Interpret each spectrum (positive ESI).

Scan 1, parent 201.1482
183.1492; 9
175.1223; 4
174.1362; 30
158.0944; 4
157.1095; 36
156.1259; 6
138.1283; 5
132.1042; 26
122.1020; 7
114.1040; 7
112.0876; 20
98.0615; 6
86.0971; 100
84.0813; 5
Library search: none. No confident formula. Mass differences fit HCN to 174.1362. Elutes at 2.3 min.

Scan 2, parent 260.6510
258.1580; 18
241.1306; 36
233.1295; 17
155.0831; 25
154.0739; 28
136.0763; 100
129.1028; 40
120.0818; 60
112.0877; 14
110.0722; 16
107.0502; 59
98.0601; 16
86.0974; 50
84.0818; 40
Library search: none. No confident formula. Elutes at 2.3 min.

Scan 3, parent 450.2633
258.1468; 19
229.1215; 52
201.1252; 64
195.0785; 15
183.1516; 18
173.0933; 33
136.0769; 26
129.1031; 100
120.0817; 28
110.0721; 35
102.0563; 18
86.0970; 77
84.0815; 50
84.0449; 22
Ion formula probably C28H36NO4+. The call may need more than this one scan. Elutes at 2.4 min.

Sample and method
Sample origin: Eggerthella lenta
Instrument: maXis
Preparation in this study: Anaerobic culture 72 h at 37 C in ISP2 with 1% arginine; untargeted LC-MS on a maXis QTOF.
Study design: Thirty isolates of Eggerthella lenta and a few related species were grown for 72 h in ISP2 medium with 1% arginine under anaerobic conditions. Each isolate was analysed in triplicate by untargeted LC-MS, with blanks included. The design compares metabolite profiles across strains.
Run details: method: maXis; strain: DSM2243DSMZ; setting: anaerobic, 37 C; medium: ISP2 with 1% arginine; time: 72 h
Study: UCSF E lenta cultures of 30 isolates
